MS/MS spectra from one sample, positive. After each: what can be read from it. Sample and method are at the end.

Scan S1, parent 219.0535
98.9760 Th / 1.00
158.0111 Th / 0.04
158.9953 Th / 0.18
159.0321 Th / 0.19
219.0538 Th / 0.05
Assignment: Reads as metal adduct ion. (p = 0.60). Retention 11.3 min.

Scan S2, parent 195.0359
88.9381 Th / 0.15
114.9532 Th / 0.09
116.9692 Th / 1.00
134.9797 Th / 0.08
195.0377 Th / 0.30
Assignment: Reads as inorganic or metal-containing ion. (p = 0.80). Retention 11.5 min.

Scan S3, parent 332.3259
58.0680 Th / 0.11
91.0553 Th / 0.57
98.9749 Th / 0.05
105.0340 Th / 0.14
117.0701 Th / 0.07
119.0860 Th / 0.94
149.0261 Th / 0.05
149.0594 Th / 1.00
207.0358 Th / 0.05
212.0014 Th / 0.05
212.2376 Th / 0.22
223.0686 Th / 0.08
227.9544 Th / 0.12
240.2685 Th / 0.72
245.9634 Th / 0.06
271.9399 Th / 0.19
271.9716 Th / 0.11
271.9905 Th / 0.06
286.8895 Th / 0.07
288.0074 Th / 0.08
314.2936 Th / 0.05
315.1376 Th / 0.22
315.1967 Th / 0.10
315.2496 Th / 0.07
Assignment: Low-mass fragments fit 119.0860 C9H11+, 117.0701 C9H9+, 91.0553 C7H7+. Possible markers: 91.0553 (benzyl or tropylium). No formula scored well. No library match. Retention 16.7 min.

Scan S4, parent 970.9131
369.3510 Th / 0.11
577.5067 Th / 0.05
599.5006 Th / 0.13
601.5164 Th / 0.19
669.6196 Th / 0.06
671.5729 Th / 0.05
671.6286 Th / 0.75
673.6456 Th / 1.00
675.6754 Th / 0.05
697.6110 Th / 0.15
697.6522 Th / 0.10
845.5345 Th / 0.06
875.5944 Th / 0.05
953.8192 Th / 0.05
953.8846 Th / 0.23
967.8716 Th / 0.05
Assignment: Tentative composition C63H120NO5+. A better scan would help confirm this. Retention 11.6 min.

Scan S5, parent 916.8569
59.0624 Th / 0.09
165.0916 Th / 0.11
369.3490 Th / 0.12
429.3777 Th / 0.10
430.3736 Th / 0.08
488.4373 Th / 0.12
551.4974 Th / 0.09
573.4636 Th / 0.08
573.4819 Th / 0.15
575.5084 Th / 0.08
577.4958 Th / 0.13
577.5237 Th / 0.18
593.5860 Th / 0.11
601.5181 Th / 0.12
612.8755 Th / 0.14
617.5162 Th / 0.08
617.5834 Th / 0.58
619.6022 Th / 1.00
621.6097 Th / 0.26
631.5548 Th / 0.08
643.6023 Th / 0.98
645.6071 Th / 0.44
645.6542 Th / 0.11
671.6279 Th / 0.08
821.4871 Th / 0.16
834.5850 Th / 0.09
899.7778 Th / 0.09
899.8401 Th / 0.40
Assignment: Tentative composition C59H112NO5+. The selected precursor is its M+2 isotope peak. (p = 0.53). Retention 11.4 min.

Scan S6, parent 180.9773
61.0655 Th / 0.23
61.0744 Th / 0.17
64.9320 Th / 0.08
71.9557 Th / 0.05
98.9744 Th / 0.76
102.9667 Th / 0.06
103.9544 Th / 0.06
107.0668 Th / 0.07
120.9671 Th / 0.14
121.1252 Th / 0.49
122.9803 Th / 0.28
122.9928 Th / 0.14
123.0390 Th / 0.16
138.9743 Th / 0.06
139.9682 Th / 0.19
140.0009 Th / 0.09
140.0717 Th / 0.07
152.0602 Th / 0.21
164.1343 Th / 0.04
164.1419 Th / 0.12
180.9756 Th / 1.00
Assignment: Reads as inorganic or metal-containing ion. A better scan would help confirm this. (p = 0.76). Retention 11.4 min.

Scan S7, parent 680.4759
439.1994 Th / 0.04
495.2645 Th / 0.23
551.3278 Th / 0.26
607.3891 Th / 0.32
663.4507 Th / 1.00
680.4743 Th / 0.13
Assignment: The ion is C42H67NO4P+. Retention 11.6 min.

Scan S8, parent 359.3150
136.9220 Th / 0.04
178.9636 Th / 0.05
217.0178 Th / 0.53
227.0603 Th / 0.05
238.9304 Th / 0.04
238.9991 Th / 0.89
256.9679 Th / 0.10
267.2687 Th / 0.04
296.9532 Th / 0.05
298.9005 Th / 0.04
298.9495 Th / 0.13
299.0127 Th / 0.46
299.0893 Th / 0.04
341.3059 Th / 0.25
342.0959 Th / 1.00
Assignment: The ion is C21H43O4+. Retention 13.0 min.

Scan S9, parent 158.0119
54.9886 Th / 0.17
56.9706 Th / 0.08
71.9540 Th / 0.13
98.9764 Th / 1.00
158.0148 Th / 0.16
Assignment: Reads as inorganic or metal-containing ion. (p = 0.80). Retention 11.4 min.

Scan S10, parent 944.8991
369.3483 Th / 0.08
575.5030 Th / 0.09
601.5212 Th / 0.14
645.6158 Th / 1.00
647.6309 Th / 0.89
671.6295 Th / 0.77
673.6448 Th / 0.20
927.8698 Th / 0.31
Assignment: Tentative composition C61H118NO5+. This ion alone may not settle the call. Retention 11.6 min.

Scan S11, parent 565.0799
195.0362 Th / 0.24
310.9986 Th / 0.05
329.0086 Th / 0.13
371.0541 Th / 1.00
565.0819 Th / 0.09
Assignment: Formula candidates: C27H22N2O8PS+ 0.09. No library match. Retention 11.3 min.

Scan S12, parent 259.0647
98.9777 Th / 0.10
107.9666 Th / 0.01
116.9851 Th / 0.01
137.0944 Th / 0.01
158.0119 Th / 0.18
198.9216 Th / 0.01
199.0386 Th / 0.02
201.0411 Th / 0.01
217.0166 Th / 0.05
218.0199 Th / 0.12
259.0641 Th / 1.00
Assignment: Reads as iron adduct ion (FeC13H17NO+). (p = 0.67). Retention 11.3 min.

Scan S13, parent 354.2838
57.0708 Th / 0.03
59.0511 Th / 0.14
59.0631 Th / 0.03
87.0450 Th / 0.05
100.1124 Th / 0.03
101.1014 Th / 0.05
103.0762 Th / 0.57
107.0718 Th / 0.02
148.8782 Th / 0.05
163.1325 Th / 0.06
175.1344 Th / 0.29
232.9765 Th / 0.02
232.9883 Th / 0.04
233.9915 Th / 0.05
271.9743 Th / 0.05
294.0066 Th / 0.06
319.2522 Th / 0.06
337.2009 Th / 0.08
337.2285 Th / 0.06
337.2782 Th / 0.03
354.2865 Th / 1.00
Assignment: Likely formula C17H36O6 ([M+NH4]+, ion C17H40NO6+). Class: Organooxygen compounds. A better scan would help confirm this. (p = 0.85). Retention 11.3 min.
Structure candidates for C17H36O6 [M+NH4]+, most likely first: 34% CCCCOCCOCCOCOCCOCCOCCCC; 66% none of these
Annotated peaks: 57.0708: C4H9+; 87.0450: C4H7O2+; 103.0762: C5H11O2+; 107.0718: C4H11O3+; 163.1325: C8H19O3+; 175.1344: C9H19O3+; 354.2865: C17H40NO6+ (precursor)

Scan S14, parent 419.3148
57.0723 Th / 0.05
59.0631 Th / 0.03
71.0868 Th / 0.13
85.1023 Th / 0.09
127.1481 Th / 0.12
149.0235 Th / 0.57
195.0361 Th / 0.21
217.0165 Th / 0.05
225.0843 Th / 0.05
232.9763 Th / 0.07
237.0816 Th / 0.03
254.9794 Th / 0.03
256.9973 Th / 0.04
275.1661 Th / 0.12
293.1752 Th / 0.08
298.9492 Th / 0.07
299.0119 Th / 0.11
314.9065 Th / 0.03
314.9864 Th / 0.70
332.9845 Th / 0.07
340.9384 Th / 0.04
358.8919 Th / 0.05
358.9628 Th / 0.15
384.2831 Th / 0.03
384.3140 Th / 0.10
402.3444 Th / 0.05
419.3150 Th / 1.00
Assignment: The ion is C26H43O4+. Retention 14.6 min.

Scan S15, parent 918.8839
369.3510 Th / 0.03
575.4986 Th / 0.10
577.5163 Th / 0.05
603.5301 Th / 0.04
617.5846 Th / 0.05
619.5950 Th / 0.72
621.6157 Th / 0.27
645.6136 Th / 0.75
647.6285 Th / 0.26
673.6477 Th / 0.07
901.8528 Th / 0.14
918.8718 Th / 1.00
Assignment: Tentative composition C59H116NO5+. A better scan would help confirm this. Retention 11.6 min.

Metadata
Organism or sample type: Homo sapiens
Study design: Fasted plasma from bipolar disorder patients and healthy controls was profiled by lipidomics after a 7-day diet journaling period. The aim is to find differences in lipid concentrations between bipolar and control subjects while correcting for diet, age, gender and medication.
Sample metadata: material: fasted plasma; method: positive mode QTOF; clinical group: bipolar disorder (type I)
Project: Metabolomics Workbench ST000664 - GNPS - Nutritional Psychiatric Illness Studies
